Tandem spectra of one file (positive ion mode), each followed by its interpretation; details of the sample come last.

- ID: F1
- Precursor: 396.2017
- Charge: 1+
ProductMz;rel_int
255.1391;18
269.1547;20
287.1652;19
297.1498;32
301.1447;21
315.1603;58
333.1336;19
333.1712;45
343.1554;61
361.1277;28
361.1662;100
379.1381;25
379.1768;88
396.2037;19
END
Likely formula C20H26O7 ([M+NH4]+, ion C20H30NO7+). Retention time: 6.3 min.

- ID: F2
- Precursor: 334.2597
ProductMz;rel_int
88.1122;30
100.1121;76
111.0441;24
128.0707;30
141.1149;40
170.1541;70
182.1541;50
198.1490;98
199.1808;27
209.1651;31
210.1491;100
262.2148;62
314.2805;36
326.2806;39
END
Low-mass fragments fit 170.1541 C10H20NO+, 128.0707 C6H10NO2+, 111.0441 C6H7O2+, 100.1121 C6H14N+, 88.1122 C5H14N+. Ranked ion formulas (unconfirmed): C17H36NO5+, score 0.12. Retention time: 6.3 min.

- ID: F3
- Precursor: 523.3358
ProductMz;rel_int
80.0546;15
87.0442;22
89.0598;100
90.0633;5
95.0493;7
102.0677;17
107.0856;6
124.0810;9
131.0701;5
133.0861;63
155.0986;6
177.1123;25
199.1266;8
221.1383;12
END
Low-mass fragments fit 133.0861 C6H13O3+, 131.0701 C6H11O3+, 107.0856 C8H11+, 95.0493 C6H7O+, 89.0598 C4H9O2+, 87.0442 C4H7O2+. Possible markers: 133.0861 (polyethylene glycol unit), 89.0598 (polyethylene glycol unit). Ranked ion formulas (unconfirmed): C26H48N2NaO7+, score 0.10. Retention time: 6.4 min.

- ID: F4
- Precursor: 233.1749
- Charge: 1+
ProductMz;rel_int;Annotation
79.0545;10;C6H7+
81.0701;52;C6H9+
95.0856;22;C7H11+
97.0649;36;C6H9O+
99.0805;25;C6H11O+
115.0755;100;C6H11O2+
117.0911;13;C6H13O2+
119.0856;7;C9H11+
145.1012;7;C11H13+ loss of CH12O4
157.1225;47;C9H17O2+ loss of C3H8O2
159.1171;7;
173.0961;7;
187.1118;6;
215.1065;7;
END
Likely formula C12H24O4 ([M+H]+, ion C12H25O4+). (p = 0.70). Retention time: 6.4 min.

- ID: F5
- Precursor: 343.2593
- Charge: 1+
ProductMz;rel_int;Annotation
81.0714;4;
98.0979;20;
99.0819;3;
116.1071;5;C6H14NO+
128.0706;5;C6H10NO2+
198.1490;20;C11H20NO2+
225.1603;6;C12H21N2O2+
226.1440;100;C12H20NO3+
243.1705;62;C12H23N2O3+
308.1556;4;
END
Best ion formula, uncertain: C18H35N2O4+. (p = 0.85). Retention time: 6.4 min.

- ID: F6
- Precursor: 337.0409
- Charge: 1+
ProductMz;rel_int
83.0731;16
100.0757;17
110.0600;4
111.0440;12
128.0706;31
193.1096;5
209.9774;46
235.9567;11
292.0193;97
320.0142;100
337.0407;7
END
Losses from the precursor: NH3 to 320.0142, CH3NO to 292.0193. Ranked ion formulas (unconfirmed): C8H15N2NaO9P+, score 0.59; C15H14ClN2O3S+, score 0.37. If right, neutral C8H15N2O9P, [M+Na]+. If C8H15N2NaO9P+: main product ions: 320.0142 C8H12NNaO9P+, 292.0193 C7H12NNaO8P+, 235.9567 C3H4NNaO8P+, 209.9774 C2H6NNaO7P+, 128.0706 C6H10NO2+, 111.0440 C6H7O2+, 110.0600 C6H8NO+, 100.0757 C5H10NO+. Retention time: 6.4 min.

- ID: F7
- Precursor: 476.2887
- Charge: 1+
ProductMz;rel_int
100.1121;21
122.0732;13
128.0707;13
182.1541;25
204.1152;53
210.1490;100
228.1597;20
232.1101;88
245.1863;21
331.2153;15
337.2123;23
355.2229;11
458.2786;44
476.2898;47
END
Losses from the precursor: H2O to 458.2786. Low-mass fragments fit 128.0707 C6H10NO2+, 100.1121 C6H14N+. Ranked ion formulas (unconfirmed): C27H39N3NaO3+, score 0.22. Retention time: 6.4 min.

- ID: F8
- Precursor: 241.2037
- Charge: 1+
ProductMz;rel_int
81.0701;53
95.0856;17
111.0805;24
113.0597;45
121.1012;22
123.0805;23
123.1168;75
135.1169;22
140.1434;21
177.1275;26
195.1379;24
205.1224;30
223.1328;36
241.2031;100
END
Low-mass fragments fit 140.1434 C9H18N+. Retention time: 6.5 min.

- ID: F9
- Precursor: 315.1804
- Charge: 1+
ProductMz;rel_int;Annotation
89.0598;43;C4H9O2+
91.0543;6;C7H7+
93.0700;23;C7H9+
95.0492;9;C6H7O+
121.0648;100;C8H9O+
133.0860;19;C6H13O3+
147.0806;7;C10H11O+
153.0911;5;C9H13O2+
165.0911;30;C10H13O2+
204.1151;11;C13H16O2+•
209.1173;8;C12H17O3+
232.1101;22;C14H16O3+•
238.1521;16;
315.1770;13;precursor
END
[M+H]+ of C16H26O6; a weak lead is 2-[2-[2-[2-(2-phenoxyethoxy)ethoxy]ethoxy]ethoxy]ethanol, OCCOCCOCCOCCOCCOc1ccccc1 or something close to it. (p = 0.51). Retention time: 6.5 min.
Ranked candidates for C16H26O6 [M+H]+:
2-[2-[2-[2-(2-phenoxyethoxy)ethoxy]ethoxy]ethoxy]ethanol, OCCOCCOCCOCCOCCOc1ccccc1: 0.37
2,5,8,11,14,17-hexaoxabicyclo[16.4.0]docosa-19,21-diene, C1=CC2OCCOCCOCCOCCOCCOC2C=C1: 0.03
other: 0.60

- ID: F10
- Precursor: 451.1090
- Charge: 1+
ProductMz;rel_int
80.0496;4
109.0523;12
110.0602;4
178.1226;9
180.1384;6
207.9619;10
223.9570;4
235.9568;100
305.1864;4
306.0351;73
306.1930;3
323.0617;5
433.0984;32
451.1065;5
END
Losses from the precursor: H2O to 433.0984. Ranked ion formulas (unconfirmed): C21H24ClN2O5S+, score 0.44. Retention time: 6.6 min.

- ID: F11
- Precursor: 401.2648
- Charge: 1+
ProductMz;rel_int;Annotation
96.0808;51;C6H10N+
97.0650;5;C6H9O+
111.0442;3;
114.0914;100;C6H12NO+
129.0910;49;C7H13O2+
146.1175;10;C7H16NO2+
178.1228;16;C11H16NO+
180.1384;8;C11H18NO+
206.1177;47;C12H16NO2+
224.1283;75;C12H18NO3+
228.1597;20;C12H22NO3+
256.1546;80;C13H22NO4+
366.1608;5;
401.2650;55;precursor
END
[M+H]+ of C20H36N2O6; best candidate, uncertain: COC(=O)CCCCCNC(=O)CCCCC(=O)NCCCCCC(=O)OC. Class: Fatty Acyls. (p = 0.63). Retention time: 6.6 min.
Ranked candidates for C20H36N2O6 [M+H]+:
COC(=O)CCCCCNC(=O)CCCCC(=O)NCCCCCC(=O)OC: 0.63
other: 0.37

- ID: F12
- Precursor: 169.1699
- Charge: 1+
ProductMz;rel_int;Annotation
81.0701;14;C6H9+ loss of C4H12N2
86.0965;90;C5H12N+ loss of C5H9N
93.0699;22;
95.0856;11;C7H11+ loss of C3H10N2
107.0856;11;
109.0649;16;
109.1012;52;C8H13+ loss of C2H8N2
113.1074;8;C6H13N2+ loss of C4H8
119.0856;15;
123.1168;12;C9H15+ loss of CH6N2
133.1012;15;
137.0961;14;
151.1118;12;
169.1700;100;precursor
END
Likely formula C10H20N2 ([M+H]+, ion C10H21N2+). (p = 0.82). Retention time: 6.6 min.

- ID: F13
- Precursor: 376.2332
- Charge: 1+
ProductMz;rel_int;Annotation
87.0442;4;
89.0598;51;C4H9O2+ (piece *CCOCCO)
91.0542;4;C7H7+
93.0699;16;C7H9+
95.0492;5;C6H7O+ (piece *Oc1ccccc1)
121.0648;100;C8H9O+ (piece *CCOc1ccccc1)
133.0860;34;C6H13O3+ (piece *CCOCCOCCO)
147.0805;7;C10H11O+
165.0911;46;C10H13O2+ (piece *CCOCCOc1ccccc1)
177.1122;8;C8H17O4+ (piece *CCOCCOCCOCCO)
209.1172;14;
359.2070;20;C18H31O7+ loss of NH3
END
[M+NH4]+ of C18H30O7, probably OCCOCCOCCOCCOCCOCCOc1ccccc1. Class: Phenol ethers. (p = 0.78). Retention time: 6.7 min.
Ranked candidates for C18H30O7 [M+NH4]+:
OCCOCCOCCOCCOCCOCCOc1ccccc1: 0.78
other: 0.22

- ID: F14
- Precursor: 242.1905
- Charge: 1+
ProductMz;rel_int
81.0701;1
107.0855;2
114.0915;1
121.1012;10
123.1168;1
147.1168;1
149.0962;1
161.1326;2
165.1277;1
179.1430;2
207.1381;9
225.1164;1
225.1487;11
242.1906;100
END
Low-mass fragments fit 161.1326 C12H17+, 147.1168 C11H15+, 123.1168 C9H15+, 121.1012 C9H13+, 107.0855 C8H11+, 81.0701 C6H9+. Retention time: 6.7 min.

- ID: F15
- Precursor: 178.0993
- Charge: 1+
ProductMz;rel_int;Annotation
79.0544;4;C6H7+ loss of C2H10ClNO
81.0701;5;C6H9+ loss of C2H8ClNO
83.0493;2;
83.0857;44;C6H11+ loss of C2H6ClNO
86.0601;10;C4H8NO+ loss of C4H9Cl
97.1012;63;C7H13+ loss of CH4ClNO
100.0757;7;C5H10NO+ loss of C3H7Cl
100.1121;10;C6H14N+ loss of C2H3ClO
107.0855;9;
124.1121;2;
125.0961;31;
142.1227;10;C8H16NO+ loss of HCl
178.0994;100;precursor
END
[M+H]+ of C8H16ClNO; best candidate, uncertain: 8-chlorooctanamide, NC(=O)CCCCCCCCl. (p = 0.64). Retention time: 6.7 min.
Ranked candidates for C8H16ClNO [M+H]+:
8-chlorooctanamide, NC(=O)CCCCCCCCl: 0.64
other: 0.36

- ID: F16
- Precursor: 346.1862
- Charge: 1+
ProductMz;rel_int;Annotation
87.0442;76;C4H7O2+
89.0598;26;C4H9O2+
93.0700;19;C7H9+
103.0390;95;C4H7O3+
109.0649;19;C7H9O+
121.0648;100;C8H9O+
131.0703;15;C6H11O3+
135.0805;56;C9H11O+
149.0962;24;C10H13O+
165.0911;34;C10H13O2+
177.0911;24;C11H13O2+
179.1068;20;C11H15O2+
197.1172;45;C11H17O3+
265.1438;15;C15H21O4+ loss of CH7NO3
END
[M+NH4]+ of C16H24O7; a weak lead is O=C(O)COCCOCCOCCOCCOc1ccccc1 or something close to it. (p = 0.50). Retention time: 6.7 min.
Ranked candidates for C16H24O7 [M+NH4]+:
O=C(O)COCCOCCOCCOCCOc1ccccc1: 0.22
other: 0.78

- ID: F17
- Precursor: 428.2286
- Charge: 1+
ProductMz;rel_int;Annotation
100.0394;24;
170.1540;68;C10H20NO+
182.1178;78;C10H16NO2+
198.1489;100;C11H20NO2+
210.1490;17;C12H20NO2+
214.1441;25;C11H20NO3+
231.1707;24;
309.1812;28;
329.1761;16;
341.2076;18;
347.1868;17;
375.1819;20;
393.1932;28;
396.2862;38;
END
Composition C21H34NO8+; not identified further. This scan alone may not settle the call. (p = 0.97). Retention time: 6.7 min.

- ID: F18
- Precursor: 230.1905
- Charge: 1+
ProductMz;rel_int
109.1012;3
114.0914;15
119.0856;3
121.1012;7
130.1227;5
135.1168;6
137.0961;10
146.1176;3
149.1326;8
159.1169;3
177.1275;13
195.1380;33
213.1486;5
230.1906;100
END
Low-mass fragments fit 159.1169 C12H15+, 149.1326 C11H17+, 135.1168 C10H15+, 121.1012 C9H13+, 119.0856 C9H11+, 109.1012 C8H13+. Retention time: 6.8 min.

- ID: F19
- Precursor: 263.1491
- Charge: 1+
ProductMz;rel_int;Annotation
81.0701;18;C6H9+
101.0598;100;C5H9O2+
107.0855;25;C8H11+
119.0856;21;C9H11+
157.1013;21;
159.1170;19;
161.0961;19;C11H13O+
175.1118;22;
203.1071;27;
203.1433;24;
217.1230;26;
228.1313;25;
245.1171;31;
245.1541;37;
END
Likely formula C12H22O6 ([M+H]+, ion C12H23O6+). This scan alone may not settle the call. (p = 0.92). Retention time: 6.8 min.

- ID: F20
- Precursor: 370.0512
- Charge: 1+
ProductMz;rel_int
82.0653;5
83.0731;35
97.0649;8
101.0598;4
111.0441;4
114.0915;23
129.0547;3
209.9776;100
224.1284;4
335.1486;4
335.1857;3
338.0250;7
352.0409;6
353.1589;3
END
Likely metal adduct ion. (p = 0.50). Retention time: 6.8 min.

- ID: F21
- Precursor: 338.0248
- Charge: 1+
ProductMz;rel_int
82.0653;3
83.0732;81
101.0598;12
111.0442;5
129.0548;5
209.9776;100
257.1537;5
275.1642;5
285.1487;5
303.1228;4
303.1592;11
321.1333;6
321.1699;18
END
Ranked ion formulas (unconfirmed): C15H13ClNO4S+, score 0.54. If right, neutral C15H12ClNO4S, [M+H]+. If C15H13ClNO4S+: peaks explained: 209.9776 C9H5ClNOS+, 129.0548 C6H9O3+, 111.0442 C6H7O2+, 101.0598 C5H9O2+. Retention time: 6.8 min.

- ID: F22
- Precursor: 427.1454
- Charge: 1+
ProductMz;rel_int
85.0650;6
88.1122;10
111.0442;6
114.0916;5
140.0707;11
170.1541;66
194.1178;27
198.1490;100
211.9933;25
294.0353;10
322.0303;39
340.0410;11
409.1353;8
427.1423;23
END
Low-mass fragments fit 170.1541 C10H20NO+, 140.0707 C7H10NO2+, 114.0916 C6H12NO+, 111.0442 C6H7O2+, 88.1122 C5H14N+, 85.0650 C5H9O+. Ranked ion formulas (unconfirmed): C20H28ClN2O4S+, score 0.37; C17H23N4O9+, score 0.10. Retention time: 6.9 min.

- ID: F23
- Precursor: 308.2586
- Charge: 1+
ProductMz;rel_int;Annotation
87.0442;9;C4H7O2+
101.0598;34;C5H9O2+
104.0707;31;C4H10NO2+
116.0707;18;C5H10NO2+
117.0547;100;
117.0911;10;C6H13O2+
170.1178;18;C9H16NO2+
172.1334;19;C9H18NO2+
175.0968;32;
184.1335;10;C10H18NO2+
238.1804;21;C14H24NO2+ loss of C5H10
240.1961;51;C14H26NO2+ loss of C5H8
291.1861;11;
308.2597;54;precursor
END
Composition C19H34NO2+; not identified further. This scan alone may not settle the call. (p = 0.98). Retention time: 6.9 min.

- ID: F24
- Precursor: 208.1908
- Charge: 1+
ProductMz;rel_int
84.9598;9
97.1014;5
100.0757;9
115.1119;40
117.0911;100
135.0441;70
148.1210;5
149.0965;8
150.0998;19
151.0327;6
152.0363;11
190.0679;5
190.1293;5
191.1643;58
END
Likely formula C10H22O3 ([M+NH4]+, ion C10H26NO3+). Retention time: 6.9 min.

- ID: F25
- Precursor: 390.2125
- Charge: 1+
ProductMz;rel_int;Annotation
87.0442;53;C4H7O2+
89.0598;24;C4H9O2+
93.0700;18;C7H9+
99.0442;19;C5H7O2+
103.0391;100;C4H7O3+
121.0649;92;C8H9O+
131.0704;34;C6H11O3+
133.0861;18;C6H13O3+
135.0806;38;C9H11O+
165.0912;45;C10H13O2+
179.1068;27;C11H15O2+
221.1168;13;
223.0966;14;
241.1434;23;C13H21O4+
END
[M+NH4]+ of C18H28O8; best candidate, uncertain: O=C(O)COCCOCCOCCOCCOCCOc1ccccc1. (p = 0.53). Retention time: 6.9 min.
Ranked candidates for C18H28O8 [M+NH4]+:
O=C(O)COCCOCCOCCOCCOCCOc1ccccc1: 0.53
other: 0.47

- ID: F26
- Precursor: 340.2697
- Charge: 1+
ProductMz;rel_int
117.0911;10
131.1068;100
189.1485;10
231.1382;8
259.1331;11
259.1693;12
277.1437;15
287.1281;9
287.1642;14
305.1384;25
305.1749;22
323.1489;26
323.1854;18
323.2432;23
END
Likely formula C16H34O6 ([M+NH4]+, ion C16H38NO6+). Retention time: 6.9 min.

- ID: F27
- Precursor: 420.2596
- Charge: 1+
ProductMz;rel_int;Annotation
87.0442;10;C4H7O2+
89.0598;62;C4H9O2+ (piece *CCOCCO)
93.0700;20;C7H9+
95.0492;11;C6H7O+ (piece *Oc1ccccc1)
121.0649;100;C8H9O+ (piece *CCOc1ccccc1)
133.0860;43;C6H13O3+ (piece *CCOCCOCCO)
147.0804;12;C10H11O+
165.0912;48;C10H13O2+ (piece *CCOCCOc1ccccc1)
177.1126;12;C8H17O4+ (piece *CCOCCOCCOCCO)
209.1168;18;C12H17O3+ (piece *CCOCCOCCOc1ccccc1)
357.1699;10;
385.1642;17;
403.1754;20;
403.2295;12;
END
[M+NH4]+ of C20H34O8, probably OCCOCCOCCOCCOCCOCCOCCOc1ccccc1. (p = 0.75). Retention time: 6.9 min.
Ranked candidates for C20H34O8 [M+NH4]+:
OCCOCCOCCOCCOCCOCCOCCOc1ccccc1: 0.75
other: 0.25

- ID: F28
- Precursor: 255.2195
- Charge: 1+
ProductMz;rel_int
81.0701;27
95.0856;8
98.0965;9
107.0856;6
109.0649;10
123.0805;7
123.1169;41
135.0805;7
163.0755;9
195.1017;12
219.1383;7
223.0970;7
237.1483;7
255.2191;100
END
Low-mass fragments fit 98.0965 C6H12N+. Retention time: 6.9 min.

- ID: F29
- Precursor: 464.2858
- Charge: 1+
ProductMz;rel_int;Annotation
87.0442;7;C4H7O2+
89.0598;60;C4H9O2+
91.0543;5;C7H7+
93.0699;16;C7H9+
95.0492;5;C6H7O+
121.0649;100;C8H9O+
133.0860;42;C6H13O3+
147.0805;7;C10H11O+
165.0911;48;C10H13O2+
177.1123;11;C8H17O4+
209.1174;17;C12H17O3+
447.2591;11;C22H39O9+ loss of NH3
END
[M+NH4]+ of C22H38O9; best candidate, uncertain: OCCOCCOCCOCCOCCOCCOCCOCCOc1ccccc1. Class: Phenol ethers. (p = 0.68). Retention time: 7.0 min.
Ranked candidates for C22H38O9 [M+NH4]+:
OCCOCCOCCOCCOCCOCCOCCOCCOc1ccccc1: 0.68
other: 0.32

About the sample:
Source given for the study: environmental samples
Mass spectrometer: Q Exactive
Study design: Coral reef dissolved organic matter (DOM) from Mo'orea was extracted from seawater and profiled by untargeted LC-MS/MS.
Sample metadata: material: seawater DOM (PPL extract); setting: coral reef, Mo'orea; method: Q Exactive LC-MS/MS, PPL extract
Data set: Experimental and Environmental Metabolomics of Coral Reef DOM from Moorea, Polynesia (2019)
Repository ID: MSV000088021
